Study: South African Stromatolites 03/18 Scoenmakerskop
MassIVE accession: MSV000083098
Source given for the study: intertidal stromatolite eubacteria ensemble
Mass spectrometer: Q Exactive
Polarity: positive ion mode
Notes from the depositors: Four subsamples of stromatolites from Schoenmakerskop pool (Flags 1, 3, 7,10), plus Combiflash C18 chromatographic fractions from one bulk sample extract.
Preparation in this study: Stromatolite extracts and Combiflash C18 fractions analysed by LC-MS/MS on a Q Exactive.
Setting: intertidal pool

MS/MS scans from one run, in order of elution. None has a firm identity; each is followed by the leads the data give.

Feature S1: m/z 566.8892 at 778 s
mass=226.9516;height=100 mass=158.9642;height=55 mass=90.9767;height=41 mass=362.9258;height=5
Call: Reads as inorganic or metal-containing ion. Estimated probability 0.80.

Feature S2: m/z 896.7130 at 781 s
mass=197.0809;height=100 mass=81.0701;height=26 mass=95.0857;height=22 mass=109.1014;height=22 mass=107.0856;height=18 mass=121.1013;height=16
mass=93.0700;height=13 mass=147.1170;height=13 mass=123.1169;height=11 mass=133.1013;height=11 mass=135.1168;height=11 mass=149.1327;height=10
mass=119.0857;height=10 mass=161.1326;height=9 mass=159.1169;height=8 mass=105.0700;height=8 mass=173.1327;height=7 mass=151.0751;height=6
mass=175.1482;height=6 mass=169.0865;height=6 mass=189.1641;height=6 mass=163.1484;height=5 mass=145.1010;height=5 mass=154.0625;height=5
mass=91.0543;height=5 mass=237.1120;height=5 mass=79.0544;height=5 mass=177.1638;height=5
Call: Best ion formula, uncertain: C59H94NO5+. Estimated probability 0.50.
Annotated peaks: 79.0544: C6H7+; 81.0701: C6H9+; 91.0543: C7H7+; 93.0700: C7H9+; 95.0857: C7H11+; 105.0700: C8H9+; 107.0856: C8H11+; 109.1014: C8H13+; 119.0857: C9H11+; 121.1013: C9H13+; 123.1169: C9H15+; 133.1013: C10H13+; 135.1168: C10H15+; 145.1010: C11H13+; 147.1170: C11H15+; 149.1327: C11H17+; 151.0751: C9H11O2+; 159.1169: C12H15+; 161.1326: C12H17+; 163.1484: C12H19+; 169.0865: C9H13O3+; 173.1327: C13H17+; 175.1482: C13H19+; 177.1638: C13H21+; 189.1641: C14H21+; 197.0809: C10H13O4+; 237.1120: C13H17O4+

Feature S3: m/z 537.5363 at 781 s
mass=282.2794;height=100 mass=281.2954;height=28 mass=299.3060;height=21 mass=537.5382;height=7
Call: Likely N-[2-(hexadecanoylamino)ethyl]hexadecanamide, CCCCCCCCCCCCCCCC(=O)NCCNC(=O)CCCCCCCCCCCCCCC or a close isomer (C34H68N2O2, [M+H]+). Estimated probability 0.73.
Ranked candidates for C34H68N2O2 [M+H]+: 0.73 N-[2-(hexadecanoylamino)ethyl]hexadecanamide, CCCCCCCCCCCCCCCC(=O)NCCNC(=O)CCCCCCCCCCCCCCC; 0.04 2-hexyl-N-[2-(2-hexyldecanoylamino)ethyl]decanamide, CCCCCCCCC(CCCCCC)C(=O)NCCNC(=O)C(CCCCCC)CCCCCCCC; 0.23 none of these
Annotated peaks: 281.2954: C18H37N2+; 282.2794: C18H36NO+; 299.3060: C18H39N2O+; 537.5382: precursor

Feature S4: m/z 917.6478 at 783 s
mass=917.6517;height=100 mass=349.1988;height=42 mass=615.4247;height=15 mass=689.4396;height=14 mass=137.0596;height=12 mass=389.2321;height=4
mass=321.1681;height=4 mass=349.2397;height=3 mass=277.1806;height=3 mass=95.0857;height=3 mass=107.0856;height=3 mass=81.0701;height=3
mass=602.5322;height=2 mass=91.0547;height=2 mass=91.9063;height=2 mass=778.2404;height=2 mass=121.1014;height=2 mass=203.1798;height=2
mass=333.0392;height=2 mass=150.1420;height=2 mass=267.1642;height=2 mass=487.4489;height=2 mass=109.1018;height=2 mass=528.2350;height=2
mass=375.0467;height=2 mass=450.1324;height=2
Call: Low-mass fragments fit 107.0856 C8H11+, 95.0857 C7H11+, 91.0547 C7H7+, 81.0701 C6H9+. No formula scored well. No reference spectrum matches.

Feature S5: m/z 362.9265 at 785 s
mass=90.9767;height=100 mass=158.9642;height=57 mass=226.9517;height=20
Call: Reads as inorganic or metal-containing ion. Estimated probability 0.80.

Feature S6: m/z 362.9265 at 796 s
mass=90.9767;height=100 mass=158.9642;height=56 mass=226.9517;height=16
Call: Probably not a sample metabolite as such: salt cluster ion, C5H5O10Na6+. Estimated probability 0.94.

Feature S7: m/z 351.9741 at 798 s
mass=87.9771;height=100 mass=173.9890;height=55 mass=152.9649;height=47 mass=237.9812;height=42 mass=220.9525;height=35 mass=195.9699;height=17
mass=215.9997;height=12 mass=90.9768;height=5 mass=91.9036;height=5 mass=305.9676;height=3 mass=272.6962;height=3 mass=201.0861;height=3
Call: Reads as inorganic or metal-containing ion. Estimated probability 0.80.

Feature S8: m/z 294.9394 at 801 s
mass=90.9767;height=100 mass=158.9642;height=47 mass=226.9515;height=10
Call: Reads as inorganic or metal-containing ion. Estimated probability 0.80.

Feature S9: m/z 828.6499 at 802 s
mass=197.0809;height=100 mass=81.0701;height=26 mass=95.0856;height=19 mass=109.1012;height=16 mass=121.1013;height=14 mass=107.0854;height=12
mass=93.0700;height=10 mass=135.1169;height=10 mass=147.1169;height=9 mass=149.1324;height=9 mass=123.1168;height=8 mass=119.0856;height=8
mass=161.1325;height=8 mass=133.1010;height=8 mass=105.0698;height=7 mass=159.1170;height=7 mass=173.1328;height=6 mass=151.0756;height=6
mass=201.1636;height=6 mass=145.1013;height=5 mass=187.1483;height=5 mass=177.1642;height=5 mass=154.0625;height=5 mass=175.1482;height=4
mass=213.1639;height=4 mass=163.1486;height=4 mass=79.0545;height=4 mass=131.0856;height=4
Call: Best ion formula, uncertain: C54H86NO5+. Estimated probability 0.74.
Annotated peaks: 81.0701: C6H9+; 93.0700: C7H9+; 95.0856: C7H11+; 105.0698: C8H9+; 107.0854: C8H11+; 109.1012: C8H13+; 119.0856: C9H11+; 121.1013: C9H13+; 123.1168: C9H15+; 133.1010: C10H13+; 135.1169: C10H15+; 145.1013: C11H13+; 147.1169: C11H15+; 149.1324: C11H17+; 151.0756: C9H11O2+; 159.1170: C12H15+; 161.1325: C12H17+; 173.1328: C13H17+; 175.1482: C13H19+; 177.1642: C13H21+; 187.1483: C14H19+; 197.0809: C10H13O4+; 201.1636: C15H21+; 213.1639: C16H21+

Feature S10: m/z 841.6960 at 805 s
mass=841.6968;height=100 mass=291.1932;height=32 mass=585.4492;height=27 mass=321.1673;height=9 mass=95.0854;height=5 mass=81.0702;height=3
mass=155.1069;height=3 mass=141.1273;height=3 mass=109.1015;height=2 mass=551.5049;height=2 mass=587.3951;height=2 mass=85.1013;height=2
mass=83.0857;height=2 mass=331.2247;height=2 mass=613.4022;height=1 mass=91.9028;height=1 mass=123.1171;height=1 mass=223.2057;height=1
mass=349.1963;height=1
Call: Low-mass fragments fit 155.1069 C9H15O2+, 141.1273 C9H17O+, 109.1015 C8H13+, 95.0854 C7H11+, 85.1013 C6H13+, 83.0857 C6H11+, 81.0702 C6H9+. No formula scored well. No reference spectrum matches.

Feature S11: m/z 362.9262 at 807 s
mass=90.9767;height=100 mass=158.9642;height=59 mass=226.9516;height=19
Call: Reads as inorganic or metal-containing ion. Estimated probability 0.80.

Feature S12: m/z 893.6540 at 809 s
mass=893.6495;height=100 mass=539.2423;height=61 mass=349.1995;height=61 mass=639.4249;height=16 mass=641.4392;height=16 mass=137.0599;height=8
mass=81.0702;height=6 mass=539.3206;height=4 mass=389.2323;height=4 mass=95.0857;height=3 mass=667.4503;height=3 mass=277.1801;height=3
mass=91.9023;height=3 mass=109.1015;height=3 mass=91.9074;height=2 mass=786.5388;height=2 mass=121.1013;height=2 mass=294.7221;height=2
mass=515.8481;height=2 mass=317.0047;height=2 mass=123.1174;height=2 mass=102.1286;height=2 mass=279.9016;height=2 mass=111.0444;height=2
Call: Low-mass fragments fit 95.0857 C7H11+, 81.0702 C6H9+. No formula scored well. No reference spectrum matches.

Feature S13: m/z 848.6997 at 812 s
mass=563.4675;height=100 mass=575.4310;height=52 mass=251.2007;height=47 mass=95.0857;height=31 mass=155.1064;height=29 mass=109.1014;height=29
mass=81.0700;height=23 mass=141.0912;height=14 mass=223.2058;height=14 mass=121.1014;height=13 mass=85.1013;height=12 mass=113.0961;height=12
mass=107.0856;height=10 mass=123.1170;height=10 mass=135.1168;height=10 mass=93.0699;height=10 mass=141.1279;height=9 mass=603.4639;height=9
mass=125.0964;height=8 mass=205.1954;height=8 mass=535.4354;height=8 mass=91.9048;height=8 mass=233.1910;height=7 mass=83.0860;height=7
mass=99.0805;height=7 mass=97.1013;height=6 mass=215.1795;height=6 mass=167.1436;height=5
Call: Best ion formula, uncertain: C51H94NO8+.
Annotated peaks: 81.0700: C6H9+; 83.0860: C6H11+; 85.1013: C6H13+; 93.0699: C7H9+; 95.0857: C7H11+; 97.1013: C7H13+; 99.0805: C6H11O+; 107.0856: C8H11+; 109.1014: C8H13+; 113.0961: C7H13O+; 121.1014: C9H13+; 123.1170: C9H15+; 125.0964: C8H13O+; 135.1168: C10H15+; 141.0912: C8H13O2+; 141.1279: C9H17O+; 155.1064: C9H15O2+; 167.1436: C11H19O+; 205.1954: C15H25+; 215.1795: C16H23+; 223.2058: C15H27O+; 233.1910: C16H25O+; 251.2007: C16H27O2+; 535.4354: C33H59O5+; 563.4675: C35H63O5+; 575.4310: C35H59O6+; 603.4639: C37H63O6+

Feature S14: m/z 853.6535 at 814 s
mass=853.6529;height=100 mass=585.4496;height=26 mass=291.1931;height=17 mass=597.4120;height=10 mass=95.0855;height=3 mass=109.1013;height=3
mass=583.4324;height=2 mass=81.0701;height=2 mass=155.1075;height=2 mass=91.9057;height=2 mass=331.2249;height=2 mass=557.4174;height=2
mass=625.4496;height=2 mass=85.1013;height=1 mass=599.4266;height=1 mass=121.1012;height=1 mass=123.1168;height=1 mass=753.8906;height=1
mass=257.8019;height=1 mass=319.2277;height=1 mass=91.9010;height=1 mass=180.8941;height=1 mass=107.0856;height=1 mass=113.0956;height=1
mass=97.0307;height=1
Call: Best ion formula, uncertain: C51H90NaO8+.
Annotated peaks: 81.0701: C6H9+; 85.1013: C6H13+; 95.0855: C7H11+; 109.1013: C8H13+; 121.1012: C9H13+; 123.1168: C9H15+; 155.1075: C9H15O2+; 291.1931: C16H28NaO3+; 331.2249: C19H32NaO3+; 557.4174: C33H58NaO5+; 583.4324: C35H60NaO5+; 597.4120: C35H58NaO6+; 599.4266: C35H60NaO6+; 853.6529: precursor

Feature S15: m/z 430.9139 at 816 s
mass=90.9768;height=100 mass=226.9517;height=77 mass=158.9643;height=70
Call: Probably not a sample metabolite as such: salt cluster ion, C6H6O12Na7+. Estimated probability 0.84.

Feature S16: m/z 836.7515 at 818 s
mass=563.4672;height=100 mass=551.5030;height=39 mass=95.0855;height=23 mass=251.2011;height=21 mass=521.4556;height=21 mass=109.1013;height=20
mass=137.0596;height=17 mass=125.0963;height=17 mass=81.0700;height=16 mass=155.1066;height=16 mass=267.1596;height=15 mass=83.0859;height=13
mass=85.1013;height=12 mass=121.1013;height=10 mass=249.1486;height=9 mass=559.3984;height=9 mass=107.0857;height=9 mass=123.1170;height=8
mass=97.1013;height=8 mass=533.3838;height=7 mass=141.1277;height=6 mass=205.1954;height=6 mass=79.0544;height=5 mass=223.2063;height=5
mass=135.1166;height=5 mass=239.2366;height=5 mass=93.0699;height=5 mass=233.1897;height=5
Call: Low-mass fragments fit 155.1066 C9H15O2+, 141.1277 C9H17O+, 135.1166 C10H15+, 125.0963 C8H13O+, 123.1170 C9H15+, 121.1013 C9H13+, 109.1013 C8H13+, 107.0857 C8H11+, 97.1013 C7H13+, 95.0855 C7H11+, 85.1013 C6H13+, 83.0859 C6H11+, 81.0700 C6H9+, 79.0544 C6H7+. No formula scored well. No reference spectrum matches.

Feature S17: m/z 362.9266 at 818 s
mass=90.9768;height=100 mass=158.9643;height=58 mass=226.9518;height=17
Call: Probably not a sample metabolite as such: salt cluster ion, C5H5O10Na6+. Estimated probability 0.94.

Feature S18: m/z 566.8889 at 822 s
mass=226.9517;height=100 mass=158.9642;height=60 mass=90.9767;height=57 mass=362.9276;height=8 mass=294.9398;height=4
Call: Reads as inorganic or metal-containing ion. Estimated probability 0.80.

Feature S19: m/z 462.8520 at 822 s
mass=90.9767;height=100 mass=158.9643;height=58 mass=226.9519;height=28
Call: Probably not a sample metabolite as such: salt cluster ion, C4H8O10Cl2Na6K+. Estimated probability 0.87.
